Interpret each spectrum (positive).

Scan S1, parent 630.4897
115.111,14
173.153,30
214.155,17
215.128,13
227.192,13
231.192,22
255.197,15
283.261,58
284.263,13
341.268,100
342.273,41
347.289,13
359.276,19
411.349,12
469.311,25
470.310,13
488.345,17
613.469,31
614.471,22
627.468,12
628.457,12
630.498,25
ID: Ion C35H68NO8+, likely [M+NH4]+ of C35H64O8; structure open. This scan alone may not settle the call. RT 9.2 min.
Peak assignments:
115.111 C7H15O+
173.153 C10H21O2+
215.128 C11H19O4+
231.192 C13H27O3+
283.261 C18H35O2+
341.268 C20H37O4+
359.276 C20H39O5+
411.349 C25H47O4+
613.469 C35H65O8+ (loss of NH3)
630.498 precursor

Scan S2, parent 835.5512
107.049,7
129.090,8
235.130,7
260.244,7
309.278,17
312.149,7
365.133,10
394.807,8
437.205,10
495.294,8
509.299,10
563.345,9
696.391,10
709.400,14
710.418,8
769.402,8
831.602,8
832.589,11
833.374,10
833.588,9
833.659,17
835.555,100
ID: Best ion formula, uncertain: C45H80NaO12+. This ion alone may not settle the call. RT 9.3 min.

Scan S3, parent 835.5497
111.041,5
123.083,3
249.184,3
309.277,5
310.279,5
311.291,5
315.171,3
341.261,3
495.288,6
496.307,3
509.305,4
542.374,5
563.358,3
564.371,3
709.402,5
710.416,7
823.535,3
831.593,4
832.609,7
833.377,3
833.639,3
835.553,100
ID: Ion C45H80NaO12+, likely [M+Na]+ of C45H80O12; structure open. This ion alone may not settle the call. RT 9.3 min.
Peak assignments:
111.041 C4H8NaO2+
311.291 C20H39O2+
341.261 C18H38NaO4+
709.402 C36H62NaO12+
835.553 precursor

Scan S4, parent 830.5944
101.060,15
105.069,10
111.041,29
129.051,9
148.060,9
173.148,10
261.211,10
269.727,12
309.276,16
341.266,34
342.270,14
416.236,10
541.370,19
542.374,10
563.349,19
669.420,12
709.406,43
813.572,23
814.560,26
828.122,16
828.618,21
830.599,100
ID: Best ion formula, uncertain: C45H84NO12+. This scan alone may not settle the call. RT 9.3 min.

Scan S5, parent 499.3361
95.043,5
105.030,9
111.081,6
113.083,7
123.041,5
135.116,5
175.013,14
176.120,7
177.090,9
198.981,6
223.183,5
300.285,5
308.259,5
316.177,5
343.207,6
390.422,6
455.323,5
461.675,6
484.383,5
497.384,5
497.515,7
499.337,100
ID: Best ion formula, uncertain: C29H48NaO5+. This ion alone may not settle the call. RT 9.3 min.

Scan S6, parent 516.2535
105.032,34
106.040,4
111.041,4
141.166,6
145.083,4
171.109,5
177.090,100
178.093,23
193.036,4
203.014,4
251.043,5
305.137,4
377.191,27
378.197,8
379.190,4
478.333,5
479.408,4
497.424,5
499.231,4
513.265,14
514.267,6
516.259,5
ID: Best ion formula, uncertain: C28H38NO8+. This scan alone may not settle the call. RT 9.4 min.
Peak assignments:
105.032 C7H5O+
177.090 C11H13O2+
305.137 C17H21O5+
377.191 C21H29O6+
379.190 C24H27O4+
499.231 C28H35O8+ (loss of NH3)
516.259 precursor

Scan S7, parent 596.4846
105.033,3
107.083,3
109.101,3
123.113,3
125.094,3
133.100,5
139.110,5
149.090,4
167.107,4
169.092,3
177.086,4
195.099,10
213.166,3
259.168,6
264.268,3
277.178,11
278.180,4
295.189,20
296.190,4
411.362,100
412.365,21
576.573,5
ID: Best ion formula, uncertain: C35H66NO6+. This scan alone may not settle the call. Much of the strong signal is not assigned to this ion. RT 9.4 min.

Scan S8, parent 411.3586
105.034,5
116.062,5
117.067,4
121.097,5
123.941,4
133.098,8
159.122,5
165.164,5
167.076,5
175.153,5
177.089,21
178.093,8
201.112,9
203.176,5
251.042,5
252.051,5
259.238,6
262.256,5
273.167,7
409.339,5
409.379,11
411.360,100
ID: Best ion formula, uncertain: C29H47O+. May be an in-source fragment. RT 9.4 min.

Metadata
Sample origin: Homo sapiens
Instrument: maXis
Preparation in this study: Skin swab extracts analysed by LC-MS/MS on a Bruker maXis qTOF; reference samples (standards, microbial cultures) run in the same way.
Sample: material: skin swab
Project: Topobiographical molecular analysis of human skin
